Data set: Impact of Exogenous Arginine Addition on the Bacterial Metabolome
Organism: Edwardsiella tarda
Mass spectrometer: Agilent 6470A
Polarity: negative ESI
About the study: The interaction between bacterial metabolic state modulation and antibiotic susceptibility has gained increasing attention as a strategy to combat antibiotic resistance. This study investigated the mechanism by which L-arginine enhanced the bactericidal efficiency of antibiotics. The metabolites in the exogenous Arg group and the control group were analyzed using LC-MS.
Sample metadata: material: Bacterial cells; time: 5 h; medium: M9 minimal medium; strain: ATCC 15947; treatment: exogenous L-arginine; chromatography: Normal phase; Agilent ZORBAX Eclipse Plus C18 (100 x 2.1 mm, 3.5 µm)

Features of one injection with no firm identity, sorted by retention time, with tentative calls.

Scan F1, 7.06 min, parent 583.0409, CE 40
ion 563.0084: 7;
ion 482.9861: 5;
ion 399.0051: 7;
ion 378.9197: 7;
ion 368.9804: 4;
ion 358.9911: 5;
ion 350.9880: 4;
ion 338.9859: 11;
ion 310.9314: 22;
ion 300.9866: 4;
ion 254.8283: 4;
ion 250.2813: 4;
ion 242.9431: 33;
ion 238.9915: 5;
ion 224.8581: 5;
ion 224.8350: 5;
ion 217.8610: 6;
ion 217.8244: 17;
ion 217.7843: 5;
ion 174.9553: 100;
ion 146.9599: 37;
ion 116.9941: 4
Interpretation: Reads as inorganic or metal-containing ion. The spectrum may be mixed.

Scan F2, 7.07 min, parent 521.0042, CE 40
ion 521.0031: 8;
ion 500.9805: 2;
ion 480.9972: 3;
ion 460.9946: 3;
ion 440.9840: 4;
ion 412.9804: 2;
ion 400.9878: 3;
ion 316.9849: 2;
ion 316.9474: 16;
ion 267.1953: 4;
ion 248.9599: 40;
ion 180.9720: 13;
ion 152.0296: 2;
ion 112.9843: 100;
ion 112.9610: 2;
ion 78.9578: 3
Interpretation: Reads as inorganic or metal-containing ion. The spectrum may be mixed.

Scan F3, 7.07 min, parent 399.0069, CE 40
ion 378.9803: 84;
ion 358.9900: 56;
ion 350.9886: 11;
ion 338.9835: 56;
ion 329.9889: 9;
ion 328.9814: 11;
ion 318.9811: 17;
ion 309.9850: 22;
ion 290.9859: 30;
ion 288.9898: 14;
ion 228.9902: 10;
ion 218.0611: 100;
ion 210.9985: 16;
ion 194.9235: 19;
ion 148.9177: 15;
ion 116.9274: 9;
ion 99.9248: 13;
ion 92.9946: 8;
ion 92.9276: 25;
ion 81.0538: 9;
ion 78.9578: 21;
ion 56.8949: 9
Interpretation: Reads as inorganic or metal-containing ion. The spectrum may be mixed.

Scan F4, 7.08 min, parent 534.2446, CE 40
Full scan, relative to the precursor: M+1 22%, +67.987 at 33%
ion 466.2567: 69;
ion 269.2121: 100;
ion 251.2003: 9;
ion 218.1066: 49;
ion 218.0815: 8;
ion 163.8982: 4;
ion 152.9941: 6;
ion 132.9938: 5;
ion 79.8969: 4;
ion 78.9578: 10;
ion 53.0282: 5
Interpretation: A weak lead: PE 16:0, C21H42NO8P, [M-H+HCOONa]-. Another ion of the same compound would help confirm this.
Annotated peaks: 269.2121 C16H29O3-; 218.0815 C12H12NO3-; 78.9578 O3P-

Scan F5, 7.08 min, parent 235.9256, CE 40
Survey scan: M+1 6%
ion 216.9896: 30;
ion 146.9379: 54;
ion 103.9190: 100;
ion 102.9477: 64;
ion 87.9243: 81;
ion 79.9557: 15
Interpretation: Reads as inorganic or metal-containing ion.

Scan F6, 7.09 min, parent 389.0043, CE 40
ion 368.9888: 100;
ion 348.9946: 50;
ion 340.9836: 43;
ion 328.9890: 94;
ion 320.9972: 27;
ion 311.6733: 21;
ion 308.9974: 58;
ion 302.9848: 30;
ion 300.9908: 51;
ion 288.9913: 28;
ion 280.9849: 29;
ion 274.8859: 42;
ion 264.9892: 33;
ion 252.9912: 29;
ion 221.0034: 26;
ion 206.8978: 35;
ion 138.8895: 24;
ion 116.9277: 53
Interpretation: Reads as inorganic or metal-containing ion. A better scan would help confirm this. The spectrum may be mixed.

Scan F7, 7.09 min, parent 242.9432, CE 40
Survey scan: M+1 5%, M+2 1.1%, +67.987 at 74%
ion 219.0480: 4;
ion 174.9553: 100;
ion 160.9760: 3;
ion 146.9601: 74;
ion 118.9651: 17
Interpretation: Tentative formulas, best first: C4H5O8P2-, score 0.17.

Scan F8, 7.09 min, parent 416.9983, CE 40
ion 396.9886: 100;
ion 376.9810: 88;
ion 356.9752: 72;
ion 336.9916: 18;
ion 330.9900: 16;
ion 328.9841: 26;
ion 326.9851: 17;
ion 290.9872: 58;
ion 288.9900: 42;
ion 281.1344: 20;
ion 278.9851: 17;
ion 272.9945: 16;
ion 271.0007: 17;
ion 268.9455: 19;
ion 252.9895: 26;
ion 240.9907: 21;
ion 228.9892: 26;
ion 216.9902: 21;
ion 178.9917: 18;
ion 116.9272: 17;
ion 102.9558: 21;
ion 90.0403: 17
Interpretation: Mass differences fit HF to 396.9886, C2H4O2 to 356.9752. The spectrum may be mixed.

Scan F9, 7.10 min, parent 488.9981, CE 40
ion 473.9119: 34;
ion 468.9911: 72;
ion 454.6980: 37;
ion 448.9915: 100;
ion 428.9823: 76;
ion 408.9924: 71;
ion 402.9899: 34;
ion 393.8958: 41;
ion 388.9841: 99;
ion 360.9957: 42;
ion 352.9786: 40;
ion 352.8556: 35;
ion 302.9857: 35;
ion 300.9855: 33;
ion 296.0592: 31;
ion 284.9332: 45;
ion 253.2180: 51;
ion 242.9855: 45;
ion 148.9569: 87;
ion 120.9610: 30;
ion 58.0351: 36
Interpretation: Reads as inorganic or metal-containing ion. The spectrum may be mixed.

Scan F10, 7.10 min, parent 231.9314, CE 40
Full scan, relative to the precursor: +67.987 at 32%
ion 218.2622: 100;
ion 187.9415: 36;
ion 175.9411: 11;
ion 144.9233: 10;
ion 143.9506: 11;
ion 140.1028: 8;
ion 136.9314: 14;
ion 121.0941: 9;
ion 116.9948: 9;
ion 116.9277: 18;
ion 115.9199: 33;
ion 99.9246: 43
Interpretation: Reads as inorganic or metal-containing ion.

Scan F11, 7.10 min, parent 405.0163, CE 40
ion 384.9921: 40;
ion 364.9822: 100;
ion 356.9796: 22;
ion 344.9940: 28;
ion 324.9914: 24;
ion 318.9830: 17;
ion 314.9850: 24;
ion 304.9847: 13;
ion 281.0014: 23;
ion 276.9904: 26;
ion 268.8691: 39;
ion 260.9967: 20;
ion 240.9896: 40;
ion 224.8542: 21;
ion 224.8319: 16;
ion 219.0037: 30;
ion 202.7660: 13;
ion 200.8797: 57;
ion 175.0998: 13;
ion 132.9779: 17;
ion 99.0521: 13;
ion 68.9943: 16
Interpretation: Unassigned. The spectrum may be mixed.

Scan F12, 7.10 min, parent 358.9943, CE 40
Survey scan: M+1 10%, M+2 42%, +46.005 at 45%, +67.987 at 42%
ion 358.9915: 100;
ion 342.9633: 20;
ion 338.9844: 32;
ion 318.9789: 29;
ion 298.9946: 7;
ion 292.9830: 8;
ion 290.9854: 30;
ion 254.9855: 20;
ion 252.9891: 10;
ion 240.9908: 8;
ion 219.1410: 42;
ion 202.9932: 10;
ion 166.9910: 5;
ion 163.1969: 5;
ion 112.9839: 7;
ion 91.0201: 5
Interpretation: Reads as inorganic or metal-containing ion. A better scan would help confirm this.

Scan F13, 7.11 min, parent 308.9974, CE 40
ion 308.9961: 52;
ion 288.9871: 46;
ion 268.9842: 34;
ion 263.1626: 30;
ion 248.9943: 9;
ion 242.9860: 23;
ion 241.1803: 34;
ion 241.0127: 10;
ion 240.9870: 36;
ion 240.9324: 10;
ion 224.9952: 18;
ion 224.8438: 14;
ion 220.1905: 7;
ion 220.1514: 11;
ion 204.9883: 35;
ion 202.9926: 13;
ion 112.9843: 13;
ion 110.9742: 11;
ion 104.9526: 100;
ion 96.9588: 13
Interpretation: Best ion formula, uncertain: C12H3F6O3-. Some main peaks are unassigned, so the spectrum may be mixed. The spectrum may be mixed.

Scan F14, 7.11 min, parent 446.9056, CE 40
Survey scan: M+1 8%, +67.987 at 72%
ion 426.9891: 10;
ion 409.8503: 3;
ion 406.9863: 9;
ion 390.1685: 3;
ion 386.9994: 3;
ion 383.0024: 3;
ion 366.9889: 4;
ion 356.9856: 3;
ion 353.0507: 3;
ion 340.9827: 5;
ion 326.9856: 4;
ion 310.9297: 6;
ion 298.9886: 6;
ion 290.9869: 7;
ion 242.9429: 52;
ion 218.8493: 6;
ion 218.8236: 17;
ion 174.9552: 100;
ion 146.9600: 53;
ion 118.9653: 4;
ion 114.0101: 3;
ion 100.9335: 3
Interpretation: Reads as inorganic or metal-containing ion.

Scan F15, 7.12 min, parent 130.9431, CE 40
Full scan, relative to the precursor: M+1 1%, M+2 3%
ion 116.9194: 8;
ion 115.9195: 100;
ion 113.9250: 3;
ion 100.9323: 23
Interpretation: Reads as inorganic or metal-containing ion.

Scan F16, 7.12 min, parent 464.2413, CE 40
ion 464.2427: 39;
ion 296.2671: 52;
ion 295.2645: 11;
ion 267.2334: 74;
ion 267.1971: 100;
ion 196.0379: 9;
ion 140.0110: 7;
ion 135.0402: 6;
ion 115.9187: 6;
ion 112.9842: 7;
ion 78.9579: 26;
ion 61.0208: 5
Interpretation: Likely the lipid PE 16:1 (C21H40NO8P, [M-H]-). The spectrum may be mixed.
Annotated peaks: 464.2427 precursor; 295.2645 C19H35O2- loss of C2H4NO6P; 267.2334 C17H31O2- loss of C4H8NO6P; 140.0110 C2H7NO4P-; 78.9579 O3P-

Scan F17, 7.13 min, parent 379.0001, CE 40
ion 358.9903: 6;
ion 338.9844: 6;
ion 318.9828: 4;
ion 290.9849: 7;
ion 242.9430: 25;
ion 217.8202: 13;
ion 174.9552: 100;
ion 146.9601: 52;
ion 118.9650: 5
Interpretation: Reads as inorganic or metal-containing ion. The spectrum may be mixed.

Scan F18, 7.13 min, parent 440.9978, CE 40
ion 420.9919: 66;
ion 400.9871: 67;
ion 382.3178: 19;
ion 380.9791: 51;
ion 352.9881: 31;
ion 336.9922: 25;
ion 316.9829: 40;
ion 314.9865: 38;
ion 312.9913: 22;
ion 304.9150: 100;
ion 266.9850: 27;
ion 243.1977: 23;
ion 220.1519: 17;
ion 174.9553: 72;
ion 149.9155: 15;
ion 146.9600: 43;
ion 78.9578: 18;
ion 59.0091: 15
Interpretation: Reads as inorganic or metal-containing ion. The spectrum may be mixed.

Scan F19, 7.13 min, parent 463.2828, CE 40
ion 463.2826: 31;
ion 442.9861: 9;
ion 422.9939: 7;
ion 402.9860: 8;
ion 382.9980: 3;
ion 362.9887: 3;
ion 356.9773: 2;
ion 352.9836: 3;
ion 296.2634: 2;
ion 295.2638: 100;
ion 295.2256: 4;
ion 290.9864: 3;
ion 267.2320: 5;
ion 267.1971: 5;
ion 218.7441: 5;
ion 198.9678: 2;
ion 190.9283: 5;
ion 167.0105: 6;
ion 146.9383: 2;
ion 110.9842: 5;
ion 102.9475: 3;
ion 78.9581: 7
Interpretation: Ion C23H44O7P-, likely [M-H]- of C23H45O7P; structure open. The spectrum may be mixed.
Annotated peaks: 463.2826 precursor; 295.2638 C19H35O2- loss of C4H9O5P; 295.2256 C18H31O3- loss of C5H13O4P; 267.2320 C17H31O2- loss of C6H13O5P; 267.1971 C16H27O3- loss of C7H17O4P; 167.0105 C4H8O5P-; 110.9842 CH4O4P-; 78.9581 O3P-

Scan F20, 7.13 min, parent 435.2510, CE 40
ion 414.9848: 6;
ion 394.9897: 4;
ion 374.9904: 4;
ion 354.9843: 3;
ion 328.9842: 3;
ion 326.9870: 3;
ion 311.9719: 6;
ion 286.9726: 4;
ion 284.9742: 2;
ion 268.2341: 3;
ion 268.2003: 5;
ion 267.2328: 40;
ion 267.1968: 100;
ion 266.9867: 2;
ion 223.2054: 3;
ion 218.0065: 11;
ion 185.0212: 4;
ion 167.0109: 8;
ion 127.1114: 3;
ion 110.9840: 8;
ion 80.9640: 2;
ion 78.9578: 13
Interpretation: Ion C21H40O7P-, likely [M-H]- of C21H41O7P; structure open. The spectrum may be mixed.
Possible structures for C21H41O7P [M-H]- (probability): CCCCCCCC=CCCCCCCCC(=O)OCC(O)COP(=O)(O)OC (in silico), p=12%; CCCCCCC1CC1CCCCCCCC(=O)OCC(O)COP(=O)(O)OC (in silico), p=3%; not listed, p=85%
Annotated peaks: 267.2328 C17H31O2- loss of C4H9O5P; 267.1968 C16H27O3- loss of C5H13O4P; 110.9840 CH4O4P-; 78.9578 O3P-

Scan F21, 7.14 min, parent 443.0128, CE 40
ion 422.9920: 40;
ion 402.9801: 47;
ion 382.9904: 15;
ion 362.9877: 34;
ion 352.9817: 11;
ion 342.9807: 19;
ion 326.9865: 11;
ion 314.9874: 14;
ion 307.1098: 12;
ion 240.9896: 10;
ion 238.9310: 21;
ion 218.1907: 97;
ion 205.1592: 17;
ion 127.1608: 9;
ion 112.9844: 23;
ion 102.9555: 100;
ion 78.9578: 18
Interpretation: Reads as inorganic or metal-containing ion. A better scan would help confirm this. The spectrum may be mixed.

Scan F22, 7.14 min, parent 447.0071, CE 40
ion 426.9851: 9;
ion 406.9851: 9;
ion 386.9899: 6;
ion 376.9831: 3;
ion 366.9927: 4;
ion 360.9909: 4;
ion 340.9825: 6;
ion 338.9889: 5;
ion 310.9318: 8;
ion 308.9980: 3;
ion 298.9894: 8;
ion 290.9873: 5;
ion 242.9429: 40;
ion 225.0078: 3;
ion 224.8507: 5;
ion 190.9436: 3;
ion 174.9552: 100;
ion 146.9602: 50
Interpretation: Reads as inorganic or metal-containing ion. The spectrum may be mixed.
